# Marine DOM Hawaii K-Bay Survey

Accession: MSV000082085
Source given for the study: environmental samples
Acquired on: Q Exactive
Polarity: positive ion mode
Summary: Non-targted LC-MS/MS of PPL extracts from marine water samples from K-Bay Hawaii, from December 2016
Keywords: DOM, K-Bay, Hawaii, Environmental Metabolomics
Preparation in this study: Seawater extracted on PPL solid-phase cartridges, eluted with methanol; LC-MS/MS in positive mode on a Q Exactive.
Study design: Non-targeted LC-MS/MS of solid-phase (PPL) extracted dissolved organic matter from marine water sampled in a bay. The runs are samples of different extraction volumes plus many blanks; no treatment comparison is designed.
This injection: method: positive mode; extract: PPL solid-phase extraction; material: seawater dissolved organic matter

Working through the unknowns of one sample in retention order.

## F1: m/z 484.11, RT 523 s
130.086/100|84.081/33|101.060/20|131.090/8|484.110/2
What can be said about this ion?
Fragments with one fitting formula: 130.086 C6H12NO2+, 101.060 C5H9O2+, 84.081 C5H10N+. Commonly read as 84.081 (lysine or pipecolate immonium), though other structures fit.

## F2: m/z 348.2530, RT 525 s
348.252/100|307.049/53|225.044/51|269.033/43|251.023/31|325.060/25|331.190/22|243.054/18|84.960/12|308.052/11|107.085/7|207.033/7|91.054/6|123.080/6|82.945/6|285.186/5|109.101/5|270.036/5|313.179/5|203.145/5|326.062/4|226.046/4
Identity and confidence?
Fragments with one fitting formula: 109.101 C8H13+, 107.085 C8H11+, 91.054 C7H7+.

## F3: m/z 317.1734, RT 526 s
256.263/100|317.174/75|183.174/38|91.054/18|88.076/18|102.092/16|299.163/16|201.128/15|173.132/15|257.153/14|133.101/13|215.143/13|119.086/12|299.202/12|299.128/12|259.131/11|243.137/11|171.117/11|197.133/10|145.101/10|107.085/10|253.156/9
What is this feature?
Fragments with one fitting formula: 173.132 C13H17+, 171.117 C13H15+, 145.101 C11H13+, 133.101 C10H13+, 119.086 C9H11+, 107.085 C8H11+, 102.092 C5H12NO+, 91.054 C7H7+, 88.076 C4H10NO+. Commonly read as 91.054 (benzyl or tropylium), though other structures fit.

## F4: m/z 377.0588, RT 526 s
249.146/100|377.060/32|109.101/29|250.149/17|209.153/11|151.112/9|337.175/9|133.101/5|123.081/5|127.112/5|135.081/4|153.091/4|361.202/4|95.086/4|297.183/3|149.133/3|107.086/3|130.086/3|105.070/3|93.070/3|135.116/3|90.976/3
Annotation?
Fragments with one fitting formula: 151.112 C10H15O+, 133.101 C10H13+, 109.101 C8H13+.

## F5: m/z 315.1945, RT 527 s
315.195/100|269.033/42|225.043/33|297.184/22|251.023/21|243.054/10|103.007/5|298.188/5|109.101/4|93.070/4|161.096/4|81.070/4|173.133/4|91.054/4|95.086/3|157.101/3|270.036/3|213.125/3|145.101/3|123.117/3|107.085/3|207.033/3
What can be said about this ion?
Fragments with one fitting formula: 173.133 C13H17+, 157.101 C12H13+, 145.101 C11H13+, 123.117 C9H15+, 109.101 C8H13+, 107.085 C8H11+, 95.086 C7H11+, 93.070 C7H9+, 91.054 C7H7+, 81.070 C6H9+.

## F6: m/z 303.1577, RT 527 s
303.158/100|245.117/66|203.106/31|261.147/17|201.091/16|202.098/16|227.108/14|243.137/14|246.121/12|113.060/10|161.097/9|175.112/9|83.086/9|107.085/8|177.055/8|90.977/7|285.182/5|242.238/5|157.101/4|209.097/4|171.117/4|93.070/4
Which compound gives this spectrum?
Fragments with one fitting formula: 171.117 C13H15+, 157.101 C12H13+, 113.060 C6H9O2+, 107.085 C8H11+, 93.070 C7H9+, 83.086 C6H11+.

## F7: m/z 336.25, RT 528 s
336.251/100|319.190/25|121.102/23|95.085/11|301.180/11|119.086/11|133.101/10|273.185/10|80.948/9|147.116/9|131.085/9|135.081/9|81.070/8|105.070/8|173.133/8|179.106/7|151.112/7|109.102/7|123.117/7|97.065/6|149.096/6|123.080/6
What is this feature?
Fragments with one fitting formula: 135.081 C9H11O+, 133.101 C10H13+, 131.085 C10H11+, 123.117 C9H15+, 123.080 C8H11O+, 121.102 C9H13+, 119.086 C9H11+, 109.102 C8H13+, 105.070 C8H9+, 97.065 C6H9O+, 95.085 C7H11+, 81.070 C6H9+.

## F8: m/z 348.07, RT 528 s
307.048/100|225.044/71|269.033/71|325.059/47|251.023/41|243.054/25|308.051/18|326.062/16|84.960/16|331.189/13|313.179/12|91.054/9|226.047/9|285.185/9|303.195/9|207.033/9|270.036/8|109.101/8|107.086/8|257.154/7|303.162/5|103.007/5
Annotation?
Fragments with one fitting formula: 109.101 C8H13+, 107.086 C8H11+, 91.054 C7H7+.
